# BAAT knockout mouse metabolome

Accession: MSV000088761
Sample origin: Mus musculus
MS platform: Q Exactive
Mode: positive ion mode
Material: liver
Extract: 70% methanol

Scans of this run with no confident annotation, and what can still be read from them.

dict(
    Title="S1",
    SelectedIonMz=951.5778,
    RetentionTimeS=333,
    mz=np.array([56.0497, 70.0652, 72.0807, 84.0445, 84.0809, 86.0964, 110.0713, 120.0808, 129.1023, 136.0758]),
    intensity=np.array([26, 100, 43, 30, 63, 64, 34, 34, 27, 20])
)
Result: By mass alone: 110.0713 C5H8N3+, 86.0964 C5H12N+, 84.0809 C5H10N+, 84.0445 C4H6NO+, 72.0807 C4H10N+, 70.0652 C4H8N+, 56.0497 C3H6N+. Possible markers: 110.0713 (histidine immonium), 86.0964 (leucine or isoleucine immonium), 84.0809 (lysine or pipecolate immonium).

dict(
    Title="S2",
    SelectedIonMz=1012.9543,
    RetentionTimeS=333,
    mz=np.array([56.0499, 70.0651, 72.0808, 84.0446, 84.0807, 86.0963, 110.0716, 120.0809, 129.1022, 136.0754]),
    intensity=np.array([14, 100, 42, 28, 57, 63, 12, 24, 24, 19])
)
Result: By mass alone: 110.0716 C5H8N3+, 86.0963 C5H12N+, 84.0807 C5H10N+, 84.0446 C4H6NO+, 72.0808 C4H10N+, 70.0651 C4H8N+, 56.0499 C3H6N+. Possible markers: 86.0963 (leucine or isoleucine immonium), 84.0807 (lysine or pipecolate immonium), 84.0446 (glutamate or glutamine fragment).

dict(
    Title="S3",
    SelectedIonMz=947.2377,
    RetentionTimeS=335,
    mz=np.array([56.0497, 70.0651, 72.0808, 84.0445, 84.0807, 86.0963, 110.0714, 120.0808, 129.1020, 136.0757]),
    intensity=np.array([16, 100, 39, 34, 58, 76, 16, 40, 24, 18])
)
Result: By mass alone: 110.0714 C5H8N3+, 86.0963 C5H12N+, 84.0807 C5H10N+, 84.0445 C4H6NO+, 72.0808 C4H10N+, 70.0651 C4H8N+, 56.0497 C3H6N+. Possible markers: 110.0714 (histidine immonium), 86.0963 (leucine or isoleucine immonium), 84.0807 (lysine or pipecolate immonium).

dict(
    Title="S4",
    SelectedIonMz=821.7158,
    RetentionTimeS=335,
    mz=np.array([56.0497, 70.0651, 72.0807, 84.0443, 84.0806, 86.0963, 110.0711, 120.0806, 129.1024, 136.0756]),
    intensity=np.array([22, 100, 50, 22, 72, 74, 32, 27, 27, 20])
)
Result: By mass alone: 110.0711 C5H8N3+, 86.0963 C5H12N+, 84.0806 C5H10N+, 84.0443 C4H6NO+, 72.0807 C4H10N+, 70.0651 C4H8N+, 56.0497 C3H6N+. Possible markers: 110.0711 (histidine immonium), 86.0963 (leucine or isoleucine immonium), 84.0806 (lysine or pipecolate immonium).

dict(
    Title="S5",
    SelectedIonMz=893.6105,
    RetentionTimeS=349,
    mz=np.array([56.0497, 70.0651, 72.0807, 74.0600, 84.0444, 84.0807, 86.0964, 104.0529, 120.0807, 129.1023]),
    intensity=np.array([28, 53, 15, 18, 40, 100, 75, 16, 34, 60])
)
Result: By mass alone: 86.0964 C5H12N+, 84.0807 C5H10N+, 84.0444 C4H6NO+, 74.0600 C3H8NO+, 72.0807 C4H10N+, 70.0651 C4H8N+, 56.0497 C3H6N+. Possible markers: 86.0964 (leucine or isoleucine immonium), 84.0807 (lysine or pipecolate immonium), 84.0444 (glutamate or glutamine fragment).

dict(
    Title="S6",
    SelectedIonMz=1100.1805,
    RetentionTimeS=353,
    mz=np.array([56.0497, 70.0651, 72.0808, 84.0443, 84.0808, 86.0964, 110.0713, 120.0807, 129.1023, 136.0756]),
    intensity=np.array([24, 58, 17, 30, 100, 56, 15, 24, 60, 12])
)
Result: By mass alone: 110.0713 C5H8N3+, 86.0964 C5H12N+, 84.0808 C5H10N+, 84.0443 C4H6NO+, 72.0808 C4H10N+, 70.0651 C4H8N+, 56.0497 C3H6N+. Possible markers: 110.0713 (histidine immonium), 86.0964 (leucine or isoleucine immonium), 84.0808 (lysine or pipecolate immonium).

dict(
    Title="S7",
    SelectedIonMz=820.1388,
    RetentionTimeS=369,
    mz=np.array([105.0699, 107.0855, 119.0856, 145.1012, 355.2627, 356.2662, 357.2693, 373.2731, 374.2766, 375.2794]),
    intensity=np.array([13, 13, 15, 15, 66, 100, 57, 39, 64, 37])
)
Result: By mass alone: 145.1012 C11H13+, 119.0856 C9H11+, 107.0855 C8H11+, 105.0699 C8H9+.
